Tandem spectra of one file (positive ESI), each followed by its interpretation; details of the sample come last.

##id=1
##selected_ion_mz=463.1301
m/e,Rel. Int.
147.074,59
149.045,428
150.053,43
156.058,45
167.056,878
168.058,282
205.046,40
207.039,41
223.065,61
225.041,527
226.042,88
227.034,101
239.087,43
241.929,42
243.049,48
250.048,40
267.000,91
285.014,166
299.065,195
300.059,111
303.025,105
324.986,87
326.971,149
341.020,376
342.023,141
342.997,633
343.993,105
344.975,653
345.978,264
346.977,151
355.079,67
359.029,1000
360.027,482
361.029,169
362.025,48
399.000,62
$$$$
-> Likely siloxane background ion. Observed at 7.7 min.

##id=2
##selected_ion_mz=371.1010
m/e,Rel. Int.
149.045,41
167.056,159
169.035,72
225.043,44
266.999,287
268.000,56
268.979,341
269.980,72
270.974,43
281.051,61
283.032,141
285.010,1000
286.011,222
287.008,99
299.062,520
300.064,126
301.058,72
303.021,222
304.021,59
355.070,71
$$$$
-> Likely siloxane background ion. Observed at 7.7 min.

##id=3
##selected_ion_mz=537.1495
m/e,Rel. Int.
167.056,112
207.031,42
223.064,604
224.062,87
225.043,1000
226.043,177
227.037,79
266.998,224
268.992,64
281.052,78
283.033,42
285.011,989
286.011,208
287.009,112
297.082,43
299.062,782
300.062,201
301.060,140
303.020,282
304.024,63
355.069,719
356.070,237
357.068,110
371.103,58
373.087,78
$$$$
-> Likely siloxane background ion. Observed at 7.7 min.

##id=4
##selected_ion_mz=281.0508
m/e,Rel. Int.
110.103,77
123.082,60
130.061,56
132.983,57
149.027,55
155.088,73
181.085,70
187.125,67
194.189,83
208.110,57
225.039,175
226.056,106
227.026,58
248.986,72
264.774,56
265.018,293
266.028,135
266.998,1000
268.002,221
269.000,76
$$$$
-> Likely siloxane background ion. Observed at 7.8 min.

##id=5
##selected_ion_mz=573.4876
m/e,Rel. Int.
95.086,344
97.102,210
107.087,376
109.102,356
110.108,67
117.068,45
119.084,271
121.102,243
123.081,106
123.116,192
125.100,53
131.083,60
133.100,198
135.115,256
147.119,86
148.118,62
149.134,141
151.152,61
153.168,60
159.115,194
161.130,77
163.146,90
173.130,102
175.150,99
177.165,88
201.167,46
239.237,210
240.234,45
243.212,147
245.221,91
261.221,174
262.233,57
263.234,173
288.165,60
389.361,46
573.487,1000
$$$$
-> Composition C37H65O4+; not identified further. Observed at 7.9 min.

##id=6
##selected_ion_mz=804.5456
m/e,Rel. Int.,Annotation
97.102,51,C7H13+
121.105,48,
135.118,116,
146.982,396,C2H5NaO4P+
149.137,48,
165.090,41,C10H13O2+
167.059,75,
184.073,1000,
185.075,68,
189.163,53,C14H21+
198.970,51,
210.973,44,
261.218,71,C16H30NaO+
353.305,62,C22H41O3+
573.491,123,
594.934,41,
599.483,92,
600.518,46,
608.979,43,
619.477,58,
621.494,232,
622.482,118,
623.475,47,
631.569,54,
684.948,73,
745.477,164,C41H71NaO8P+ (loss of C3H9N)
746.494,88,
804.545,168,C44H80NNaO8P+ (precursor)
$$$$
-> Composition C44H80NNaO8P+; not identified further. Likely class: Glycerophospholipids. This scan alone may not settle the call. Observed at 8.1 min.

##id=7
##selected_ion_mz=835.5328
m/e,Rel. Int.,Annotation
109.103,75,
133.102,86,C10H13+
165.097,69,
193.162,64,
221.227,47,C16H29+
225.044,72,
239.091,92,C12H15O5+
239.237,134,C16H31O+
241.105,59,
263.231,179,
285.006,41,
299.062,102,
300.069,73,
302.058,56,
313.273,143,C19H37O3+
314.278,68,
355.073,128,
356.079,58,
415.035,42,
573.483,240,
574.494,126,C37H66O4+•
575.505,1000,C37H67O4+
576.502,358,
577.497,45,
595.490,83,C36H67O6+
596.472,50,
719.454,123,
720.483,45,
777.391,43,
779.544,100,C41H80O11P+ (loss of C2O2)
$$$$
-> Likely formula C43H79O13P ([M+H]+, ion C43H80O13P+). Likely class: Glycerophospholipids. Observed at 8.2 min.

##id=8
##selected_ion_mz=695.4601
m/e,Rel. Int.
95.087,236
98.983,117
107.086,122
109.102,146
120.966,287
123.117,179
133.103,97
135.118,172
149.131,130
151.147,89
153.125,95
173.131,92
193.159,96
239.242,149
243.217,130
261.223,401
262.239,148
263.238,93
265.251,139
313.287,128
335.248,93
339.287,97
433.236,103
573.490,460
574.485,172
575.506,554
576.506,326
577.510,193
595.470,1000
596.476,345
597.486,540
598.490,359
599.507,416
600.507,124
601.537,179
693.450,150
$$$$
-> Composition C37H69NaO8P+; not identified further. This scan alone may not settle the call. Observed at 8.2 min.

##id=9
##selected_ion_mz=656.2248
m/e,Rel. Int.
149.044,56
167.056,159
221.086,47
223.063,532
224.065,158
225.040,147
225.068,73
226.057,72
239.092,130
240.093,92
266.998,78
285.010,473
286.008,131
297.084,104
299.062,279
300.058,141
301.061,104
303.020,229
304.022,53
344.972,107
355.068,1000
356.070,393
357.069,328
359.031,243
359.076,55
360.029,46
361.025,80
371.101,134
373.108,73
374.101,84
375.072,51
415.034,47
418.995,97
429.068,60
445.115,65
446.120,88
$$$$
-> Likely siloxane background ion. Observed at 8.2 min.

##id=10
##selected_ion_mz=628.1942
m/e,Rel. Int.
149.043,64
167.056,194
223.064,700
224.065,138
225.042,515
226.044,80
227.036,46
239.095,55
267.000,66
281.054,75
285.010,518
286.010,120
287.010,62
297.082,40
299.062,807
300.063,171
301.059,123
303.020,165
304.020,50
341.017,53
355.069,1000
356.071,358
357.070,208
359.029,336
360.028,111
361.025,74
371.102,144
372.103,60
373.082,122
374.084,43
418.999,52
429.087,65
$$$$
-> Likely siloxane background ion. Observed at 8.3 min.

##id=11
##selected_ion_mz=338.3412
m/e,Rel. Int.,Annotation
95.086,526,C7H11+
97.066,394,
97.102,754,C7H13+
100.076,432,C5H10NO+
100.110,140,
107.085,576,C8H11+
109.101,546,C8H13+
111.081,546,C7H11O+
111.117,342,C8H15+
114.092,605,C6H12NO+
121.102,675,
123.117,251,C9H15+
125.096,379,C8H13O+
128.106,364,C7H14NO+
135.117,1000,C10H15+
137.132,139,C10H17+
139.113,297,
142.123,211,C8H16NO+
149.134,653,
153.127,265,C10H17O+
156.138,171,C9H18NO+
163.147,293,
170.154,156,C10H20NO+
177.164,366,C13H21+
181.158,145,C12H21O+
184.168,156,
191.180,191,
198.186,181,C12H24NO+
205.194,175,
212.200,155,C13H26NO+
226.218,142,
237.220,136,C16H29O+
296.331,191,C20H42N+ (loss of C2H2O)
303.304,433,C22H39+ (loss of H2O + NH3)
321.313,334,C22H41O+ (loss of NH3)
338.340,746,C22H44NO+ (precursor)
$$$$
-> A weak lead: FA 22:1 amide, C22H43NO, [M+H]+. Observed at 8.4 min.

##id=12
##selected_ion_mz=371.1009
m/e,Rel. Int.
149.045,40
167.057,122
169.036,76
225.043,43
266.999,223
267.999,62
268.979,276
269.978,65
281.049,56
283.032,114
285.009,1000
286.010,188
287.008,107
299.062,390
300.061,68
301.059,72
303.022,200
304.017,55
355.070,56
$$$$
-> Likely siloxane background ion. Observed at 8.4 min.

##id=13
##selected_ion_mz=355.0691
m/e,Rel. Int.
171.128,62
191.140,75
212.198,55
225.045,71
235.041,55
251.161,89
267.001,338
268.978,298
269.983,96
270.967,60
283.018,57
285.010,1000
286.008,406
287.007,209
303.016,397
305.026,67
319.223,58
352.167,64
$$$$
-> Likely siloxane background ion. Observed at 8.4 min.

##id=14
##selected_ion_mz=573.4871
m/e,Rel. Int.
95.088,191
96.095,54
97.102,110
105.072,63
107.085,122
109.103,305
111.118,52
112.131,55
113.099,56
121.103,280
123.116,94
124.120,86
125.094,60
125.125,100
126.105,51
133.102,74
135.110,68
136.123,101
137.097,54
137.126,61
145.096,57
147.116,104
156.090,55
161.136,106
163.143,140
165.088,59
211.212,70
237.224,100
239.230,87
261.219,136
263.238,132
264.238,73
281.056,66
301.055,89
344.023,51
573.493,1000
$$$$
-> Fragments with one fitting formula: 147.116 C11H15+, 107.085 C8H11+. Observed at 8.5 min.

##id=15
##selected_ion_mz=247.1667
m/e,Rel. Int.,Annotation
105.071,83,
107.060,59,C6H7N2+
117.072,67,
123.118,54,
124.087,1000,C6H10N3+
125.079,57,
148.085,202,
165.114,53,C8H13N4+ (loss of C4H6N2)
189.114,145,C10H13N4+ (loss of C2H6N2)
206.146,74,
$$$$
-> Best ion formula, uncertain: C12H19N6+. Observed at 8.6 min.

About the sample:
Acquired on: maXis
Run type: blank
Method: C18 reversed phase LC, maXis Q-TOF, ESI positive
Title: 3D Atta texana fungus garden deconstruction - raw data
